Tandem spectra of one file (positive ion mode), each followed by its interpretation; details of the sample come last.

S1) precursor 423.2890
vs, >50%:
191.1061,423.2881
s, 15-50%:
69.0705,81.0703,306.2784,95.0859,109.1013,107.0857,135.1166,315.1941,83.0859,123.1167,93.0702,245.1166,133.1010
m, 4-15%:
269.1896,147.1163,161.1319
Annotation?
Fragments with one fitting formula: 161.1319 C12H17+, 147.1163 C11H15+, 135.1166 C10H15+, 133.1010 C10H13+, 123.1167 C9H15+, 109.1013 C8H13+, 107.0857 C8H11+, 95.0859 C7H11+, 93.0702 C7H9+. Retention time: 54.3 min.

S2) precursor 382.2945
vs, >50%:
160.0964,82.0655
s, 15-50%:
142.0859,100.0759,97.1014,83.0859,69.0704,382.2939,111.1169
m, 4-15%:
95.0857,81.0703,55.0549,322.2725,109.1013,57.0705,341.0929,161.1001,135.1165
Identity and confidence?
Fragments with one fitting formula: 160.0964 C7H14NO3+, 142.0859 C7H12NO2+, 135.1165 C10H15+, 111.1169 C8H15+, 109.1013 C8H13+, 100.0759 C5H10NO+, 97.1014 C7H13+, 95.0857 C7H11+. Retention time: 54.3 min.

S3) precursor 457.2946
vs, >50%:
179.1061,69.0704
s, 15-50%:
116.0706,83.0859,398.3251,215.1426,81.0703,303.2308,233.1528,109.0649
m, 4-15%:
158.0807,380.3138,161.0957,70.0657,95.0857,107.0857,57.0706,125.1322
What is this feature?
Fragments with one fitting formula: 158.0807 C7H12NO3+, 125.1322 C9H17+, 116.0706 C5H10NO2+, 109.0649 C7H9O+, 107.0857 C8H11+, 95.0857 C7H11+. Retention time: 54.3 min.

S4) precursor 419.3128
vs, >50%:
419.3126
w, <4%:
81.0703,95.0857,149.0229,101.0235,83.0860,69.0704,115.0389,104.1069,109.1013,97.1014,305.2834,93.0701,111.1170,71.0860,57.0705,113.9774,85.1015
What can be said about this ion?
Fragments with one fitting formula: 115.0389 C5H7O3+, 111.1170 C8H15+, 109.1013 C8H13+, 104.1069 C5H14NO+, 101.0235 C4H5O3+, 97.1014 C7H13+, 95.0857 C7H11+, 93.0701 C7H9+, 85.1015 C6H13+. Retention time: 54.3 min.

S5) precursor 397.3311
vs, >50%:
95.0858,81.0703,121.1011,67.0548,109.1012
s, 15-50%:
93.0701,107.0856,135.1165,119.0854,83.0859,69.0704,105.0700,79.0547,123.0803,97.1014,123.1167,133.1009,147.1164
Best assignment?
Fragments with one fitting formula: 147.1164 C11H15+, 135.1165 C10H15+, 133.1009 C10H13+, 123.1167 C9H15+, 123.0803 C8H11O+, 119.0854 C9H11+, 109.1012 C8H13+, 107.0856 C8H11+, 105.0700 C8H9+, 97.1014 C7H13+, 95.0858 C7H11+, 93.0701 C7H9+. Retention time: 54.3 min.

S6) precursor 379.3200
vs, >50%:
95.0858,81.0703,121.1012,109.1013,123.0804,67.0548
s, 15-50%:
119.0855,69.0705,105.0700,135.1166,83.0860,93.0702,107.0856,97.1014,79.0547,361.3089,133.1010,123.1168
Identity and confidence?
Fragments with one fitting formula: 135.1166 C10H15+, 133.1010 C10H13+, 123.1168 C9H15+, 123.0804 C8H11O+, 119.0855 C9H11+, 109.1013 C8H13+, 107.0856 C8H11+, 105.0700 C8H9+, 97.1014 C7H13+, 95.0858 C7H11+, 93.0702 C7H9+. Retention time: 54.3 min.

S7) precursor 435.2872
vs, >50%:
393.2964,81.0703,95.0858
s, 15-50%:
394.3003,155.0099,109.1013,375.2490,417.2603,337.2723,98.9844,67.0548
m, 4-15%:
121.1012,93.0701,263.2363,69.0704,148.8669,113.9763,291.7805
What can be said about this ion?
Fragments with one fitting formula: 109.1013 C8H13+, 95.0858 C7H11+, 93.0701 C7H9+. Retention time: 54.4 min.

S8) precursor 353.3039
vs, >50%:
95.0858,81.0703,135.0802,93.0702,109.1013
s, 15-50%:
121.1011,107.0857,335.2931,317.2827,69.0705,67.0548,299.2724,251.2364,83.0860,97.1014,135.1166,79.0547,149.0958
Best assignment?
Fragments with one fitting formula: 149.0958 C10H13O+, 135.1166 C10H15+, 135.0802 C9H11O+, 109.1013 C8H13+, 107.0857 C8H11+, 97.1014 C7H13+, 95.0858 C7H11+, 93.0702 C7H9+. Retention time: 54.4 min.

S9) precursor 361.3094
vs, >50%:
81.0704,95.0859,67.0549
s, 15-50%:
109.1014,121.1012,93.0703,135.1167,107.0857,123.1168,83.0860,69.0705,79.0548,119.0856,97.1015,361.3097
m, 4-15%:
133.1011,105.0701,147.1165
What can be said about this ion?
Fragments with one fitting formula: 147.1165 C11H15+, 135.1167 C10H15+, 133.1011 C10H13+, 123.1168 C9H15+, 119.0856 C9H11+, 109.1014 C8H13+, 107.0857 C8H11+, 105.0701 C8H9+. Retention time: 54.4 min.

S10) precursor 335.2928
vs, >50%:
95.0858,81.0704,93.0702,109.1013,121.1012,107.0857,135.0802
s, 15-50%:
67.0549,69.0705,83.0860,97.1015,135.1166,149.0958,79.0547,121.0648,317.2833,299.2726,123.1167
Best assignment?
Fragments with one fitting formula: 149.0958 C10H13O+, 135.1166 C10H15+, 135.0802 C9H11O+, 123.1167 C9H15+, 121.0648 C8H9O+, 109.1013 C8H13+, 107.0857 C8H11+, 97.1015 C7H13+, 95.0858 C7H11+, 93.0702 C7H9+. Retention time: 54.4 min.

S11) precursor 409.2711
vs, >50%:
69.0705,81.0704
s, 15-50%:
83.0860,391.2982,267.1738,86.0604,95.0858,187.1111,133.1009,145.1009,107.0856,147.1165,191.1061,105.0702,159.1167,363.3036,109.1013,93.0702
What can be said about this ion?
Fragments with one fitting formula: 159.1167 C12H15+, 147.1165 C11H15+, 145.1009 C11H13+, 133.1009 C10H13+, 109.1013 C8H13+, 107.0856 C8H11+, 105.0702 C8H9+, 95.0858 C7H11+, 93.0702 C7H9+. Retention time: 54.4 min.

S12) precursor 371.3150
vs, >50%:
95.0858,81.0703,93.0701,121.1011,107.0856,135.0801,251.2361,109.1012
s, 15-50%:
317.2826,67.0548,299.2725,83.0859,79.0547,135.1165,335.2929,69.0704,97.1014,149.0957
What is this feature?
Fragments with one fitting formula: 149.0957 C10H13O+, 135.1165 C10H15+, 135.0801 C9H11O+, 109.1012 C8H13+, 107.0856 C8H11+, 97.1014 C7H13+, 95.0858 C7H11+, 93.0701 C7H9+. Retention time: 54.4 min.

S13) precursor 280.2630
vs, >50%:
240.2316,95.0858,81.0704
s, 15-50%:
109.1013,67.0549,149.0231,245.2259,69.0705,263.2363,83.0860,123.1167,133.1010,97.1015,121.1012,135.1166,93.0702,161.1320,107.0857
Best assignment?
Fragments with one fitting formula: 135.1166 C10H15+, 123.1167 C9H15+, 109.1013 C8H13+, 107.0857 C8H11+, 97.1015 C7H13+, 95.0858 C7H11+, 93.0702 C7H9+. Retention time: 54.4 min.

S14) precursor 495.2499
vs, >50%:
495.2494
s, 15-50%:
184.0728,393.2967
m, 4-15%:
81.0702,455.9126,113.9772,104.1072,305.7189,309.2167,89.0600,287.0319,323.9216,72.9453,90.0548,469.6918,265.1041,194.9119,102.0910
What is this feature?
Fragments with one fitting formula: 104.1072 C5H14NO+, 102.0910 C5H12NO+, 90.0548 C3H8NO2+, 89.0600 C4H9O2+, 81.0702 C6H9+. Retention time: 54.4 min.

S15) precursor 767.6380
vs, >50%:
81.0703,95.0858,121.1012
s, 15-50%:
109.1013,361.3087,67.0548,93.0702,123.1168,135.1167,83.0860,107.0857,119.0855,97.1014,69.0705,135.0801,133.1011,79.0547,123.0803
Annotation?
Fragments with one fitting formula: 135.1167 C10H15+, 135.0801 C9H11O+, 133.1011 C10H13+, 123.1168 C9H15+, 123.0803 C8H11O+, 119.0855 C9H11+, 109.1013 C8H13+, 107.0857 C8H11+, 97.1014 C7H13+, 95.0858 C7H11+, 93.0702 C7H9+. Retention time: 54.4 min.

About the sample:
Source: Aspergillus wentii
Mass spectrometer: Q Exactive
Dataset: FAC-MS A terreus
Keywords: FAC-MS
